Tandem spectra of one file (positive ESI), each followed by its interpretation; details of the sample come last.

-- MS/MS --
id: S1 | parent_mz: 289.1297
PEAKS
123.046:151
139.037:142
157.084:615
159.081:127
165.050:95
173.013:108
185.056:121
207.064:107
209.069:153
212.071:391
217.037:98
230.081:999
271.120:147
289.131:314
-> Mass differences fit H2O to 271.120. Low-mass fragments fit 123.046 C7H7O2+. Retention 0.7 min.

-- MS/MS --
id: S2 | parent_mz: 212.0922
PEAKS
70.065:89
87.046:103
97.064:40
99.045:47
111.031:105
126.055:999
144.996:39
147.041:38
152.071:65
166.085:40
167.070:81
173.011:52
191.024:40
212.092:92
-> Likely formula C10H13NO4 ([M+H]+, ion C10H14NO4+). Retention 0.4 min.
Peak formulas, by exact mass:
  70.065 C4H8N+
  87.046 C4H7O2+
  99.045 C5H7O2+
  126.055 C6H8NO2+
  152.071 C8H10NO2+
  212.092 precursor
Candidates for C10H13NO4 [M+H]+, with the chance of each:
  0.18 4-(3-hydroxy-2-methyl-4-oxo-1-pyridinyl)butanoic acid, Cc1c(O)c(=O)ccn1CCCC(=O)O
  0.82 something else

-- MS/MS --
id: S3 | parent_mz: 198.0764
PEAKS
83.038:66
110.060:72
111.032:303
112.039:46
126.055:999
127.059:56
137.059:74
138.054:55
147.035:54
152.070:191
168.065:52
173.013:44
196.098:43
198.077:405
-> Tentative composition C9H12NO4+. Retention 0.4 min.
Peak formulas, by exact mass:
  110.060 C6H8NO+
  111.032 C5H5NO2+•
  126.055 C6H8NO2+
  152.070 C8H10NO2+
  198.077 precursor

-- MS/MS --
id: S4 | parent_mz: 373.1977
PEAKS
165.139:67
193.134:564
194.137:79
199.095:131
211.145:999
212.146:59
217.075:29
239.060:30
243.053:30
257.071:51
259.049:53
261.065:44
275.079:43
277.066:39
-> Tentative composition C17H29N2O7+. Retention 1.5 min.
Peak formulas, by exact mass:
  165.139 C10H17N2+
  193.134 C11H17N2O+
  211.145 C11H19N2O2+

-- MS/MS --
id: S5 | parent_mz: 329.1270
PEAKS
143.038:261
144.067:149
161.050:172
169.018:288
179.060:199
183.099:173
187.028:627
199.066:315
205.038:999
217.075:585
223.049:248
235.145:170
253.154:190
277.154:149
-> Reads as metal adduct ion. Retention 0.9 min.

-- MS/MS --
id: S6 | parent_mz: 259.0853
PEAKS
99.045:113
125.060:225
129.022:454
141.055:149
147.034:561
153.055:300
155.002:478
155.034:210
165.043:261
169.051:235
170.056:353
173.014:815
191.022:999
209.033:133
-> Low-mass fragments fit 170.056 C6H8N3O3+, 99.045 C5H7O2+. Retention 0.5 min.

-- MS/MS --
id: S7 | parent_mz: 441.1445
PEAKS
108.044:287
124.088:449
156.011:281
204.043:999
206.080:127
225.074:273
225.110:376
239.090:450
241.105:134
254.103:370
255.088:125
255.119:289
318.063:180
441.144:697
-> [M+H]+ of C18H24N4O7S; best candidate, uncertain: Cc1cc(C)nc(NS(=O)(=O)c2ccc(NC3OC(CO)C(O)C(O)C3O)cc2)n1. Retention 0.7 min.
Peak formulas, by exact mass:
  108.044 C6H6NO+
  124.088 C6H10N3+
  156.011 C6H6NO2S+
  225.110 C7H17N2O6+
  239.090 C16H15S+
  318.063 C15H12NO7+
  441.144 precursor
Candidates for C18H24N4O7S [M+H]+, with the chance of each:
  0.54 Cc1cc(C)nc(NS(=O)(=O)c2ccc(NC3OC(CO)C(O)C(O)C3O)cc2)n1
  0.03 Cc1cc(C)nc(NS(=O)(=O)c2ccc(NCC(=O)C(O)C(O)C(O)CO)cc2)n1 (in silico)
  0.43 something else

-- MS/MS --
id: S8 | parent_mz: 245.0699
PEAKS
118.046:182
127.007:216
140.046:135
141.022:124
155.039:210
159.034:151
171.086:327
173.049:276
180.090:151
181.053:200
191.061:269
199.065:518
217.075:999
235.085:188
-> Mass differences fit CO to 217.075, CH2O2 to 199.065. Retention 1.0 min.

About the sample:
Species named by the depositors: Mus musculus
Instrument: impact
Preparation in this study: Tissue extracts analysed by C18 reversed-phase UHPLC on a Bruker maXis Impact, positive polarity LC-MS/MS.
Method: C18 RP-UHPLC positive maXis Impact
